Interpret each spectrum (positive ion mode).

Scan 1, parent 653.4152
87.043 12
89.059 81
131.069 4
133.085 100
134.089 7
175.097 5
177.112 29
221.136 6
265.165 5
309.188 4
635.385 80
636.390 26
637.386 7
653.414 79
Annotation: By mass alone: 89.059 C4H9O2+, 87.043 C4H7O2+. Often a marker: 89.059 (polyethylene glycol unit); isomers are possible. No formula scored well. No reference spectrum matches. tR 182 s.

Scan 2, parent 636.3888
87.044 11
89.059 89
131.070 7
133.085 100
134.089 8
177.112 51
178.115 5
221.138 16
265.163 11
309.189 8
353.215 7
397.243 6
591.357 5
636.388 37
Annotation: By mass alone: 131.070 C6H11O3+, 89.059 C4H9O2+, 87.044 C4H7O2+. Often a marker: 89.059 (polyethylene glycol unit); isomers are possible. No formula scored well. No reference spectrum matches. tR 182 s.

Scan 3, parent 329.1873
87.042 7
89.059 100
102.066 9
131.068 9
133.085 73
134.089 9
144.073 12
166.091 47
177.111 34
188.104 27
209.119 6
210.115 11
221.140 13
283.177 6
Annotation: By mass alone: 89.059 C4H9O2+. Often a marker: 89.059 (polyethylene glycol unit); isomers are possible. Tentative formulas, best first: C17H30O4P+, score 0.12. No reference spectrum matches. tR 183 s.

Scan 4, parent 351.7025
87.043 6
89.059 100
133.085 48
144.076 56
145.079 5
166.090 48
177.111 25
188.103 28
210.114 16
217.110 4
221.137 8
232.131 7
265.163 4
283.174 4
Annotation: By mass alone: 89.059 C4H9O2+, 87.043 C4H7O2+. Often a marker: 89.059 (polyethylene glycol unit); isomers are possible. No formula scored well. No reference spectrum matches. tR 184 s.

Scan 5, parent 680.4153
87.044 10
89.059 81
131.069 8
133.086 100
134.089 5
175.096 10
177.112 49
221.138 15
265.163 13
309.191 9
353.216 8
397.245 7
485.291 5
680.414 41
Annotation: Tentatively HO-PEG15-OH, OCCOCCOCCOCCOCCOCCOCCOCCOCCOCCOCCOCCOCCOCCOCCO (C30H62O16, [M+H]+). What was isolated is the M+1 isotope of that ion. tR 185 s.

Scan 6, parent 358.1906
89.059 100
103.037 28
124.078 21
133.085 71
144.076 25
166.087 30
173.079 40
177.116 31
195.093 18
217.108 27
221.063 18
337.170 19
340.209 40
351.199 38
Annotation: By mass alone: 144.076 C5H10N3O2+, 89.059 C4H9O2+. Often a marker: 89.059 (polyethylene glycol unit); isomers are possible. No formula scored well. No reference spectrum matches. tR 187 s.

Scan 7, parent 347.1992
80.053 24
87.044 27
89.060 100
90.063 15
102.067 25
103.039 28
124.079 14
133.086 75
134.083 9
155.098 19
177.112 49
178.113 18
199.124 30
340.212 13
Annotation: Likely magnesium adduct ion: MgC18H31N2OS+. tR 187 s.

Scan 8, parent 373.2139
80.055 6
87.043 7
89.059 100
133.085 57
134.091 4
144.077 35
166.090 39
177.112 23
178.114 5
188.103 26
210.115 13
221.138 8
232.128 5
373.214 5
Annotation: Likely magnesium adduct ion: MgC11H33N4O8+. tR 188 s.

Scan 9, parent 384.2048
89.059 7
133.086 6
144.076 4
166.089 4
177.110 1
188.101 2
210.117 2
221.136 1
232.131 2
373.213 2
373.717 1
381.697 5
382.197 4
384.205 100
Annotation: By mass alone: 144.076 C5H10N3O2+, 89.059 C4H9O2+. Often a marker: 89.059 (polyethylene glycol unit); isomers are possible. No formula scored well. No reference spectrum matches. tR 188 s.

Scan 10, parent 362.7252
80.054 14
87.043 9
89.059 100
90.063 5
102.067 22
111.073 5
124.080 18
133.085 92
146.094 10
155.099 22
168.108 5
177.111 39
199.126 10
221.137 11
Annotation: By mass alone: 89.059 C4H9O2+, 87.043 C4H7O2+. Often a marker: 89.059 (polyethylene glycol unit); isomers are possible. No formula scored well. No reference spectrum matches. tR 188 s.

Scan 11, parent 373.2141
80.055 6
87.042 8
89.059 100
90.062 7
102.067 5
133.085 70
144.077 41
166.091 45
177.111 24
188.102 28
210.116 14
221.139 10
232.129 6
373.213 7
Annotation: Likely magnesium adduct ion: MgC11H33N4O8+. tR 189 s.

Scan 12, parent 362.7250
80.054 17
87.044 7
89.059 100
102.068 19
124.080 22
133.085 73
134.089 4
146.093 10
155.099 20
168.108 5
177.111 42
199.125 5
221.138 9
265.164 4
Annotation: By mass alone: 89.059 C4H9O2+, 87.044 C4H7O2+. Often a marker: 89.059 (polyethylene glycol unit); isomers are possible. No formula scored well. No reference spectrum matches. tR 189 s.

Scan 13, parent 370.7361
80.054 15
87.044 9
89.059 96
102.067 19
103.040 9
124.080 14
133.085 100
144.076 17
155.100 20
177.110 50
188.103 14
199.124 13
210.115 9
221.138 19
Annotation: By mass alone: 144.076 C5H10N3O2+, 89.059 C4H9O2+, 87.044 C4H7O2+. Often a marker: 89.059 (polyethylene glycol unit); isomers are possible. No formula scored well. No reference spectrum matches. tR 190 s.

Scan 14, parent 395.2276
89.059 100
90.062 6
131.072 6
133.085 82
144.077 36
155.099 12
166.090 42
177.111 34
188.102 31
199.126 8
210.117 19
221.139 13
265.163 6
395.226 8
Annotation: By mass alone: 89.059 C4H9O2+. Often a marker: 89.059 (polyethylene glycol unit); isomers are possible. No formula scored well. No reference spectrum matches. tR 191 s.

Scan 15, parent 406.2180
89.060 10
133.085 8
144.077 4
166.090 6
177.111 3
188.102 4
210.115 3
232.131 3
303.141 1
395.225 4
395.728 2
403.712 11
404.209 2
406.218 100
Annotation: Likely magnesium adduct ion: MgC16H35N4O4Cl+. tR 191 s.

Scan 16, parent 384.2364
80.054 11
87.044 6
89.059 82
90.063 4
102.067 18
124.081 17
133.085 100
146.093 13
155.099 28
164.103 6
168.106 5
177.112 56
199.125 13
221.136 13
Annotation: By mass alone: 89.059 C4H9O2+, 87.044 C4H7O2+. Often a marker: 89.059 (polyethylene glycol unit); isomers are possible. No formula scored well. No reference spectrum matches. tR 192 s.

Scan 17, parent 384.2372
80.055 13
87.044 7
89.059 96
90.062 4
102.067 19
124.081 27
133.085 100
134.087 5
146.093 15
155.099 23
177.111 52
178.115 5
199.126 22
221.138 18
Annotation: By mass alone: 89.059 C4H9O2+, 87.044 C4H7O2+. Often a marker: 89.059 (polyethylene glycol unit); isomers are possible. Tentative formulas, best first: C20H34NO6+, score 0.41. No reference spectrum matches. tR 193 s.

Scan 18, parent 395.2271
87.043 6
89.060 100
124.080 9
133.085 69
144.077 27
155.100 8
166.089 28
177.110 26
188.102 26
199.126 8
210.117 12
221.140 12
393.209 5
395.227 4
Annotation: Best ion formula, uncertain: C18H35O9+. This ion alone may not settle the call. tR 193 s.
Fragment ions: 87.043 C4H7O2+ | 89.060 C4H9O2+ | 133.085 C6H13O3+ | 395.227 precursor

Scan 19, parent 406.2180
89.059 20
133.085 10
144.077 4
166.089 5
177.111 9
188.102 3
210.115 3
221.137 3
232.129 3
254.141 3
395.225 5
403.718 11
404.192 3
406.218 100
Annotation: Best ion formula, uncertain: C20H33NNaO6+. This ion alone may not settle the call. tR 193 s.

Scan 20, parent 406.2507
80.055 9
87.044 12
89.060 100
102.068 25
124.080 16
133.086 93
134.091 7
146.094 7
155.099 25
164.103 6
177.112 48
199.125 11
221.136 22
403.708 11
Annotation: By mass alone: 133.086 C6H13O3+, 89.060 C4H9O2+, 87.044 C4H7O2+. Often a marker: 133.086 (polyethylene glycol unit), 89.060 (polyethylene glycol unit); isomers are possible. No formula scored well. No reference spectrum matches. tR 194 s.

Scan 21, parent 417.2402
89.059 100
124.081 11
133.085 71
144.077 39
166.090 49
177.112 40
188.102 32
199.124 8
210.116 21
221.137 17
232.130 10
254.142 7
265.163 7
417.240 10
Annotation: By mass alone: 89.059 C4H9O2+. Often a marker: 89.059 (polyethylene glycol unit); isomers are possible. No formula scored well. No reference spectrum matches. tR 195 s.

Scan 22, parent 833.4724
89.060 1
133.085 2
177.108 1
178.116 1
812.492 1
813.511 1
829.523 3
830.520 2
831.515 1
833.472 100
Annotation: Best ion formula, uncertain: C36H74NaO19+. This ion alone may not settle the call. tR 195 s.

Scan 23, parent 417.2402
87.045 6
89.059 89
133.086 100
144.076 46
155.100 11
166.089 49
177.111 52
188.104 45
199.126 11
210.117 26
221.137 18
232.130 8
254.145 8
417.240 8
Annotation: By mass alone: 89.059 C4H9O2+, 87.045 C4H7O2+. Often a marker: 89.059 (polyethylene glycol unit); isomers are possible. No formula scored well. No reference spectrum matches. tR 195 s.

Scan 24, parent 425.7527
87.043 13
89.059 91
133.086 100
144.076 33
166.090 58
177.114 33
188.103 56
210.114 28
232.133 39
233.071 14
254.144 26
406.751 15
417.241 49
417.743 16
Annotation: By mass alone: 89.059 C4H9O2+, 87.043 C4H7O2+. Often a marker: 89.059 (polyethylene glycol unit); isomers are possible. No formula scored well. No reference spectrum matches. tR 195 s.

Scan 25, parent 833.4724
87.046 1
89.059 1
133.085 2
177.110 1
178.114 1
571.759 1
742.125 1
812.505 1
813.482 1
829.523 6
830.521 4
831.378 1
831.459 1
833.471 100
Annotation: By mass alone: 89.059 C4H9O2+. No formula scored well. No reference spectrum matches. tR 196 s.

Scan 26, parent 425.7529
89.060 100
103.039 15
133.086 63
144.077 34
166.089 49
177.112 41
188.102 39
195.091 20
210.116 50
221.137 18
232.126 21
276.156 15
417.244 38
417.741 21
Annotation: By mass alone: 133.086 C6H13O3+, 103.039 C4H7O3+, 89.060 C4H9O2+. Often a marker: 133.086 (polyethylene glycol unit), 89.060 (polyethylene glycol unit); isomers are possible. No formula scored well. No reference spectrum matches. tR 196 s.

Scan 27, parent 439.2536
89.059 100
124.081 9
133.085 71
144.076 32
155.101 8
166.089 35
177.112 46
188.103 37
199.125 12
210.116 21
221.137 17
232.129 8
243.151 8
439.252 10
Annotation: Best ion formula, uncertain: C20H39O10+. This ion alone may not settle the call. tR 197 s.
Fragment ions: 89.059 C4H9O2+ | 133.085 C6H13O3+ | 221.137 C10H21O5+ | 439.252 precursor

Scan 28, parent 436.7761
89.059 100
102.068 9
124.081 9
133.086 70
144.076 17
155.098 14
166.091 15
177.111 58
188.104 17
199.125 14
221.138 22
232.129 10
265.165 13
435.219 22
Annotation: By mass alone: 144.076 C5H10N3O2+, 89.059 C4H9O2+. Often a marker: 89.059 (polyethylene glycol unit); isomers are possible. No formula scored well. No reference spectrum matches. tR 197 s.

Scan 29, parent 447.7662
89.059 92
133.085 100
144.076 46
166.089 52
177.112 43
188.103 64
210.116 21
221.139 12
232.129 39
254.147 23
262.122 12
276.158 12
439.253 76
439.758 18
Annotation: By mass alone: 144.076 C5H10N3O2+, 89.059 C4H9O2+. Often a marker: 89.059 (polyethylene glycol unit); isomers are possible. No formula scored well. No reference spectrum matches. tR 197 s.

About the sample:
Sample origin: Homo sapiens
MS platform: maXis impact HD
Method: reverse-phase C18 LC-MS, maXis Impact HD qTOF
Material: stool (fecal swab)
Extract: 90% ethanol-water
Project: American Gut Phase 1 - Metabolomics
